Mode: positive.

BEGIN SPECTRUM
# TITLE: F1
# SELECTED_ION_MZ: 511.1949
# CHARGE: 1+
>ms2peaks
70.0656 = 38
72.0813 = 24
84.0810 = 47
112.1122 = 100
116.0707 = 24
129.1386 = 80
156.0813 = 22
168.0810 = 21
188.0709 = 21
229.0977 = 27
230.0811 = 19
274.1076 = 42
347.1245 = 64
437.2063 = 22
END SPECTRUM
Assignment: Best ion formula, uncertain: C23H31N2O11+. Estimated probability 0.54. RT 1.6 min.
Fragment ions: 70.0656: C4H8N+ | 72.0813: C4H10N+ | 84.0810: C5H10N+ | 112.1122: C7H14N+ | 116.0707: C5H10NO2+ | 129.1386: C7H17N2+ | 156.0813: C11H10N+ | 168.0810: C12H10N+ | 188.0709: C11H10NO2+ | 229.0977: C13H13N2O2+ | 230.0811: C13H12NO3+ | 274.1076: C15H16NO4+ | 347.1245: C17H19N2O6+ | 437.2063: C22H31NO8+•

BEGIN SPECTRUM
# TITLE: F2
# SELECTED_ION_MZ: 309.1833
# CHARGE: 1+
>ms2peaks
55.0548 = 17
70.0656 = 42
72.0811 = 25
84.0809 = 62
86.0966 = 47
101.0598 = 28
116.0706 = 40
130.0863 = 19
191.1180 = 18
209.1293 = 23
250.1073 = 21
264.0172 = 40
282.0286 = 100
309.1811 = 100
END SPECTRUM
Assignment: Best ion formula, uncertain: C16H25N2O4+. Estimated probability 0.53. RT 1.5 min.
Fragment ions: 55.0548: C4H7+ | 70.0656: C4H8N+ | 72.0811: C4H10N+ | 84.0809: C5H10N+ | 86.0966: C5H12N+ | 101.0598: C5H9O2+ | 116.0706: C5H10NO2+ | 130.0863: C6H12NO2+ | 191.1180: C11H15N2O+ | 209.1293: C11H17N2O2+ | 250.1073: C13H16NO4+ (loss of C3H9N) | 309.1811: C16H25N2O4+ (precursor)

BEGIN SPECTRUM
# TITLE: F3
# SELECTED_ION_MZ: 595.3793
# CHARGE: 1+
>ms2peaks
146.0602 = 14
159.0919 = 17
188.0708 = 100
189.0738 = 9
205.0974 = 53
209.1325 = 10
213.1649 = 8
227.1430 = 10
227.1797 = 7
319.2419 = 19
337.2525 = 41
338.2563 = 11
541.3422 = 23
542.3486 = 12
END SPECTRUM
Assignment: Best ion formula, uncertain: C28H55N2O11+. This ion alone may not settle the call. Estimated probability 0.58. RT 4.6 min.
Fragment ions: 146.0602: C9H8NO+ | 159.0919: C10H11N2+ | 188.0708: C11H10NO2+ | 205.0974: C11H13N2O2+ | 209.1325: C16H17+ | 213.1649: C16H21+ | 227.1430: C16H19O+ | 227.1797: C17H23+ | 319.2419: C24H31+

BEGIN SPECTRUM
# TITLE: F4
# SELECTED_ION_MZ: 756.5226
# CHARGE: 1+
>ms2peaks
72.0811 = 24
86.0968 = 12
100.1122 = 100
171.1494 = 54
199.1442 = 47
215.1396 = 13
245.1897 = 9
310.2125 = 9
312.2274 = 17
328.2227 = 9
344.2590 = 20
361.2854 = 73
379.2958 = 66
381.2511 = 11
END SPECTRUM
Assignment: Ion C37H70N7O9+, likely [M+H]+ of C37H69N7O9; structure open. Estimated probability 0.89. RT 3.9 min.
Fragment ions: 72.0811: C4H10N+ | 86.0968: C5H12N+ | 100.1122: C6H14N+ | 171.1494: C9H19N2O+ | 199.1442: C10H19N2O2+ | 215.1396: C10H19N2O3+ | 245.1897: C17H25O+ | 310.2125: C16H28N3O3+ | 312.2274: C16H30N3O3+ | 328.2227: C16H30N3O4+ | 344.2590: C22H34NO2+ | 361.2854: C22H37N2O2+ | 379.2958: C22H39N2O3+ | 381.2511: C19H33N4O4+

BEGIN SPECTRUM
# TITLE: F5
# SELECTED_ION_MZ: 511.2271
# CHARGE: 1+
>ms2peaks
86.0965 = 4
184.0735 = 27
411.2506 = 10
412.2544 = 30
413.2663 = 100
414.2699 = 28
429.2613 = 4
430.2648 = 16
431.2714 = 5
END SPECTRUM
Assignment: Ion C24H38NaO8S+, likely [M+Na]+ of C24H38O8S; structure open. What was isolated is the M+2 isotope of that ion. Estimated probability 0.81. RT 3.6 min.

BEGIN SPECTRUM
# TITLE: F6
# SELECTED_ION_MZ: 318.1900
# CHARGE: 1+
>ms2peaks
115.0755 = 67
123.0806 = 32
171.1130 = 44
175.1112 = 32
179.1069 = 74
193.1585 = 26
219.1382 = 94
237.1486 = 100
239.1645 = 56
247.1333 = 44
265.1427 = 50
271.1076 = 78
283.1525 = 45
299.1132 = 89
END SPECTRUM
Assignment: Best ion formula, uncertain: C15H28NO6+. Estimated probability 0.69. RT 2.5 min.
Fragment ions: 115.0755: C6H11O2+ | 123.0806: C8H11O+ | 175.1112: C12H15O+ | 193.1585: C13H21O+ | 219.1382: C14H19O2+ (loss of CH9NO4) | 237.1486: C14H21O3+ (loss of CH7NO3) | 239.1645: C14H23O3+ (loss of CH5NO3) | 247.1333: C15H19O3+ (loss of H9NO3) | 265.1427: C15H21O4+ (loss of 2 H2O + NH3)

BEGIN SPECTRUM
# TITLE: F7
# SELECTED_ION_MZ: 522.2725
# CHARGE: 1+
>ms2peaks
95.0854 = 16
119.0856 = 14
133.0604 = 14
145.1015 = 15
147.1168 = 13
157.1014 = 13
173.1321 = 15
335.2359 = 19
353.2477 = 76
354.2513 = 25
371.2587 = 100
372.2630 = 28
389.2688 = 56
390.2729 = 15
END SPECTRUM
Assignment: Composition C24H44NO9S+; not identified further. RT 3.2 min.

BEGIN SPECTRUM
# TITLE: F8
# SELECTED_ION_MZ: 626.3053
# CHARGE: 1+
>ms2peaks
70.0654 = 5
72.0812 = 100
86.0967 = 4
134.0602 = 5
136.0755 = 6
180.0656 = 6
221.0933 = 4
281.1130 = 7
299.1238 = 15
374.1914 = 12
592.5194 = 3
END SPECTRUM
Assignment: Fragments with one fitting formula: 72.0812 C4H10N+, 70.0654 C4H8N+. RT 1.4 min.

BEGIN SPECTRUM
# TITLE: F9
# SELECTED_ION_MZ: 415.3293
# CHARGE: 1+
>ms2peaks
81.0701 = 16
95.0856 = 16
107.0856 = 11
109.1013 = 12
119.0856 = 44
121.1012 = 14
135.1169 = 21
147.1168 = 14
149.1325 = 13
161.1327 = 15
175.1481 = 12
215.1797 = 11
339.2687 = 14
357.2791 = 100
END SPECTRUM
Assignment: Fragments with one fitting formula: 161.1327 C12H17+, 149.1325 C11H17+, 147.1168 C11H15+, 135.1169 C10H15+, 119.0856 C9H11+, 109.1013 C8H13+, 107.0856 C8H11+, 95.0856 C7H11+, 81.0701 C6H9+. RT 4.9 min.

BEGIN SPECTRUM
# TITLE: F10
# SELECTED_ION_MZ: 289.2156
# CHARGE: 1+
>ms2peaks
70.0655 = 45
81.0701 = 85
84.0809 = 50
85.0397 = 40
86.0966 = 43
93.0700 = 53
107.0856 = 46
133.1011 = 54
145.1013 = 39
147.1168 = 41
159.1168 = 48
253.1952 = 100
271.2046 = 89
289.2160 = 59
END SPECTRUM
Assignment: Precursor loses H2O to 271.2046, 2 H2O to 253.1952. Fragments with one fitting formula: 159.1168 C12H15+, 147.1168 C11H15+, 145.1013 C11H13+, 107.0856 C8H11+, 93.0700 C7H9+, 86.0966 C5H12N+, 85.0397 C3H5N2O+, 84.0809 C5H10N+, 81.0701 C6H9+, 70.0655 C4H8N+. RT 2.4 min.

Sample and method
Organism or sample type: Mus musculus
Acquired on: Q Exactive
Preparation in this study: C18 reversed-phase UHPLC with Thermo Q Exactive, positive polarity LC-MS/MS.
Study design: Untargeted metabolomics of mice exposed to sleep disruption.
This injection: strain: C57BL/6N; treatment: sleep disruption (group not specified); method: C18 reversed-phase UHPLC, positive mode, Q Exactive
Project: ONR MouseStudy
Keywords: Sleep disruption
Accession: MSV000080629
